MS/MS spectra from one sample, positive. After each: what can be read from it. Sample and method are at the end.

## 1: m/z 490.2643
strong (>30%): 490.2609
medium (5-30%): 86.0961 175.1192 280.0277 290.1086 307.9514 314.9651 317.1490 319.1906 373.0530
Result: Low-mass fragments fit 86.0961 C5H12N+.

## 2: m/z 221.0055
strong (>30%): 56.0510 117.9782 [C3H4NS2+ (C3H5NO3 lost)]
medium (5-30%): 57.0700 [C4H9+ (C2N2O3S2 lost)] 58.9949 [C2H3S+ (C4H6N2O3S lost)] 76.0400 [C2H6NO2+ (C4H3NOS2 lost)] 104.0518 116.0166 [C4H6NOS+ (C2H3NO2S lost)] 127.0483 174.9991 [C5H7N2OS2+ (CH2O2 lost)] 175.0132
Result: Tentative composition C6H9N2O3S2+. This spectrum alone may not be enough to confirm it. Confidence 0.54.
Ranked candidates for C6H8N2O3S2 [M+H]+: O=C(O)CNC(=O)C1CSC(=S)N1, p=15%; none of these, p=85%

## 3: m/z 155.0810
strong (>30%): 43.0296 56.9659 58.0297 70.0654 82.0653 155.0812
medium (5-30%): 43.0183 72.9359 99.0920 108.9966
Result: Ion formula C7H11N2O2+; adduct and structure open.

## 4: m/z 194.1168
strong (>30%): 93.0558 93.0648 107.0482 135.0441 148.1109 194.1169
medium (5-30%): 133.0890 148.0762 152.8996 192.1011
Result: Likely formula C11H15NO2 ([M+H]+, ion C11H16NO2+).

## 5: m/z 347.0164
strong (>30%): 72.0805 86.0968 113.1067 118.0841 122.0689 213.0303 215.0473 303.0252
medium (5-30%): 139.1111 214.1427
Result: Low-mass fragments fit 113.1067 C6H13N2+, 86.0968 C5H12N+, 72.0805 C4H10N+.

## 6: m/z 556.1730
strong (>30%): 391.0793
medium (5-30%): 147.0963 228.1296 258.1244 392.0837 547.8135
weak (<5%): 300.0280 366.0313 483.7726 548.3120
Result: No confident match or formula.

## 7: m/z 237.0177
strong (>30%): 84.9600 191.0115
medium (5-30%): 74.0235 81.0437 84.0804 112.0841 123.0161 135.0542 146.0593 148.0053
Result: Losses from the precursor: CH2O2 to 191.0115. Low-mass fragments fit 74.0235 C2H4NO2+.

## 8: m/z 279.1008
strong (>30%): 56.0491 [C3H6N+] 84.0443 [C4H6NO+ (C6H13NO4S lost)] 86.0967 [C5H12N+ (C5H7NO5S lost)] 87.1000 104.0533 [C4H10NS+ (C6H9NO5 lost)] 104.1052 133.0305 150.0564 163.0619 [C9H9NO2+•] 164.0620
Result: Tentative composition C10H19N2O5S+. Confidence 0.86.

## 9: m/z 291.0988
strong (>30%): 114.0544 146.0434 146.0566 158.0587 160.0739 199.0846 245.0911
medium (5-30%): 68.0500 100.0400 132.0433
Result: Low-mass fragments fit 114.0544 C5H8NO2+, 100.0400 C4H6NO2+, 68.0500 C4H6N+.

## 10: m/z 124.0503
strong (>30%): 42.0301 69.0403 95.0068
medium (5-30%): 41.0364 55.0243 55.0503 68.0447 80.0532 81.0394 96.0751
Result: Tentative composition C5H6N3O+. Some main peaks are unassigned, so the spectrum may be mixed.

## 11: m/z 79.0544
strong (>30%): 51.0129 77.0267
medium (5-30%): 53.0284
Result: Tentative composition C6H7+. Possibly formed in the source. Some main peaks are unassigned, so the spectrum may be mixed.

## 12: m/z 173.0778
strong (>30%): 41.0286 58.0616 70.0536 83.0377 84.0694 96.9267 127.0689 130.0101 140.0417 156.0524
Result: Losses from the precursor: NH3 to 156.0524.

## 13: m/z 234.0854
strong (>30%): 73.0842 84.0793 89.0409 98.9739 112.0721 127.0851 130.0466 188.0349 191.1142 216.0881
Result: No confident match or formula.

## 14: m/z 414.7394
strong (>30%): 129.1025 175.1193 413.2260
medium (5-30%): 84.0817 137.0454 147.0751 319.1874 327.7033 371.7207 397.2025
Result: Low-mass fragments fit 129.1025 C6H13N2O+.

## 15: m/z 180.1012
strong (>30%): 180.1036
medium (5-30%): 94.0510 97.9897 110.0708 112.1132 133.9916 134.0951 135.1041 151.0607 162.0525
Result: Losses from the precursor: CH2O2 to 134.0951. Low-mass fragments fit 110.0708 C5H8N3+.

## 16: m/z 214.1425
strong (>30%): 70.0640 [C4H8N+ (C7H12O3 lost)] 72.9375 108.0815 [C7H10N+ (C4H10O3 lost)] 196.1338 [C11H18NO2+ (H2O lost)] 214.1424 [C11H20NO3+ precursor]
medium (5-30%): 53.0391 [C4H5+ (C7H15NO3 lost)] 79.0533 [C6H7+ (C5H13NO3 lost)] 83.0488 [C5H7O+ (C6H13NO2 lost)] 110.0951 150.1270 [C10H16N+ (CH2O2 + H2O lost)]
Result: Tentative composition C11H20NO3+. Confidence 0.80.

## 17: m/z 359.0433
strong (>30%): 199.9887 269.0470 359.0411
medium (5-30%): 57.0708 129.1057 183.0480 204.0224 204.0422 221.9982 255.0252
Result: Unknown.

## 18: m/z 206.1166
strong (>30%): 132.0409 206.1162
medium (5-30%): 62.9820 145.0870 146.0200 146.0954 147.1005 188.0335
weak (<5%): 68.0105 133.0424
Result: Likely formula C12H15NO2 ([M+H]+, ion C12H16NO2+).

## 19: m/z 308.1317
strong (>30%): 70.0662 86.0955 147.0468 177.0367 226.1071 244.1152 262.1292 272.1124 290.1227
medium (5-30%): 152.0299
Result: Tentative composition C12H22NO8+. This spectrum alone may not be enough to confirm it.

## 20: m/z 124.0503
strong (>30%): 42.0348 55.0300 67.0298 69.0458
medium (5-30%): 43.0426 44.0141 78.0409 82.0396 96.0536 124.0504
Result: Tentative composition C5H6N3O+. This spectrum alone may not be enough to confirm it.

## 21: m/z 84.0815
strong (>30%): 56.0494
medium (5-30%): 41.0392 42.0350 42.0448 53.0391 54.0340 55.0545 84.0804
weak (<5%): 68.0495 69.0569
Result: Losses from the precursor: C2H4 to 56.0494. Low-mass fragments fit 56.0494 C3H6N+, 55.0545 C4H7+, 54.0340 C3H4N+, 53.0391 C4H5+, 41.0392 C3H5+.

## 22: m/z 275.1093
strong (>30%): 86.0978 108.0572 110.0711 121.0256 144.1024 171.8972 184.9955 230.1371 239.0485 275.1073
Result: Low-mass fragments fit 110.0711 C5H8N3+.

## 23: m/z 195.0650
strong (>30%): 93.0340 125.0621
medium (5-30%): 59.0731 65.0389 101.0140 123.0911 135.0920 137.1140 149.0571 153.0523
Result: Tentatively Vanillin acetate, COc1cc(C=O)ccc1OC(C)=O (C10H10O4, [M+H]+).

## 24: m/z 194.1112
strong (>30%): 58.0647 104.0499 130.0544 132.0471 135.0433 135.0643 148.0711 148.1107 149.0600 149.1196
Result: Low-mass fragments fit 58.0647 C3H8N+.

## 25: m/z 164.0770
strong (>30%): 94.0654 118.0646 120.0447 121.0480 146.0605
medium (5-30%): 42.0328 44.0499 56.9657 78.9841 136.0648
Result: No confident match or formula.

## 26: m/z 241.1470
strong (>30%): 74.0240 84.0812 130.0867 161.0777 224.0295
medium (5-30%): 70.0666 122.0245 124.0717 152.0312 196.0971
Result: Low-mass fragments fit 84.0812 C5H10N+.

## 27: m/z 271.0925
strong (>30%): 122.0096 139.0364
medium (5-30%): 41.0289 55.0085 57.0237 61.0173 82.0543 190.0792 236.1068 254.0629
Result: Formula candidates: C12H19N2OS2+ (34% of fragment height).

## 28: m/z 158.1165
strong (>30%): 55.0542 [C4H7+ (C4H9NO2 lost)] 70.0645 [C4H8N+ (C4H8O2 lost)] 103.0527 112.0234 130.0637 158.1161 [C8H16NO2+ precursor]
medium (5-30%): 58.0644 [C3H8N+ (C5H8O2 lost)] 58.9942 68.9813 85.0889
Result: Tentative composition C8H16NO2+. Confidence 0.78.

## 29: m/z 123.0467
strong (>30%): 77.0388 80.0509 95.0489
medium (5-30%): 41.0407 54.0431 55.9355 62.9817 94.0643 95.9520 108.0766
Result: No annotation.

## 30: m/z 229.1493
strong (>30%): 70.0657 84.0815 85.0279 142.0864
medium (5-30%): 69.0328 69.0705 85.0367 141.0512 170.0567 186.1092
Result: Low-mass fragments fit 84.0815 C5H10N+, 70.0657 C4H8N+, 69.0705 C5H9+.

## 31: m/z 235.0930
strong (>30%): 56.0499 [C3H6N+ (C5H9NO6 lost)] 102.0550 [C4H8NO2+ (C4H7NO4 lost)]
medium (5-30%): 42.0341 [C2H4N+ (C6H11NO6 lost)] 84.0810 [C5H10N+ (C3H5NO6 lost)] 86.0593 [C4H8NO+ (C4H7NO5 lost)] 132.0668 137.0572 138.0647 143.0803 160.0604 [C6H10NO4+ (C2H5NO2 lost)]
Result: Tentative composition C8H15N2O6+. Confidence 0.57.
Ranked candidates for C8H14N2O6 [M+H]+: Ethylenediaminetriacetic acid, O=C(O)CNCCN(CC(=O)O)CC(=O)O, p=45%; none of these, p=55%

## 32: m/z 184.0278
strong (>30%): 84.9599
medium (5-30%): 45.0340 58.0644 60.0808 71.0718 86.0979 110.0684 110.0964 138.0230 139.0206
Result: Losses from the precursor: CH2O2 to 138.0230. Low-mass fragments fit 60.0808 C3H10N+, 58.0644 C3H8N+, 45.0340 C2H5O+.

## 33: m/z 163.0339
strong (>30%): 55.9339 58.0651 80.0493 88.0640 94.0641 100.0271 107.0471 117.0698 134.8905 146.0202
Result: Unassigned.

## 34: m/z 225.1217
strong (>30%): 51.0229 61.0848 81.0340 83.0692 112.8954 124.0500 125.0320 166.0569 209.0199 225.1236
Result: Low-mass fragments fit 51.0229 C4H3+.

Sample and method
Sample origin: Homo sapiens
Acquired on: 6545 Q-TOF LC/MS
Study: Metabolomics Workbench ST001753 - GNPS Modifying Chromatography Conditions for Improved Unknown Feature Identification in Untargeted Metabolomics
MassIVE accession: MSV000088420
